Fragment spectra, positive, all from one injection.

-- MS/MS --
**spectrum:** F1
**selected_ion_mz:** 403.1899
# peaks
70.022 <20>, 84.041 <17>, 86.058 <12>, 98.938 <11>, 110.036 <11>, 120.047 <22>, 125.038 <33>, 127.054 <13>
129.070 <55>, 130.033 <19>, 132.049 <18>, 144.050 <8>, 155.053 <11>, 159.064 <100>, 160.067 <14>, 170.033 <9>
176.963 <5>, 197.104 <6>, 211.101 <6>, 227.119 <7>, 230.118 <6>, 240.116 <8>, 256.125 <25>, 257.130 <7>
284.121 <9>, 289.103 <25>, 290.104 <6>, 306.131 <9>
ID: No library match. Formula: undetermined. By mass alone: 127.054 C10H7+. Elutes at 1.6 min.

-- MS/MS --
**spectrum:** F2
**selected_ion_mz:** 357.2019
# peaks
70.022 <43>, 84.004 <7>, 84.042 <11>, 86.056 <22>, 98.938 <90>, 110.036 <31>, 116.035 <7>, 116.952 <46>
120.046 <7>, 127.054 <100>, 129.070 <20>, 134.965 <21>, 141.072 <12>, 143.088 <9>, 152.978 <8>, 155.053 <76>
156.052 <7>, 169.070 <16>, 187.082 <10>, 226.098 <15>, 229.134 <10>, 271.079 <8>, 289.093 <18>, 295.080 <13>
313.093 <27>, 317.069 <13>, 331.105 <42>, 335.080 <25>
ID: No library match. Formula: undetermined. By mass alone: 127.054 C10H7+, 116.035 C4H6NO3+. Elutes at 1.5 min.

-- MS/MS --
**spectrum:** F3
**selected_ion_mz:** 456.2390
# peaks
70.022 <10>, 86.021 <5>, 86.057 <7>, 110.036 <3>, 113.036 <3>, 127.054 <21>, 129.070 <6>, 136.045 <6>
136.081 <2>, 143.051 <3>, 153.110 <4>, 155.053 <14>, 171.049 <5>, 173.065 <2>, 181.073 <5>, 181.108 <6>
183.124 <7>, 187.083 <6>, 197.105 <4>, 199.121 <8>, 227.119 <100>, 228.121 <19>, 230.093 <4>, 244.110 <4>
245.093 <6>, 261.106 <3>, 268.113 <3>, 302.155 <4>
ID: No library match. Formula: undetermined. By mass alone: 127.054 C10H7+. Elutes at 1.6 min.

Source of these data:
Source: Paenibacillus
Instrument: impact HD
Study design: Paenibacillus cultures were grown in nutrient broth or BHI medium supplemented with coffee extracts or other additives (S1, S2) at several doses. Cultures were sampled at 48 h and 96 h to see how additives change the metabolome.
Material: bacterial culture extract
Medium: Nutrient Broth
Time: 96 h
Project: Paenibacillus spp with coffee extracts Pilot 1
Tags: Paenibacillus, Coffee
Repository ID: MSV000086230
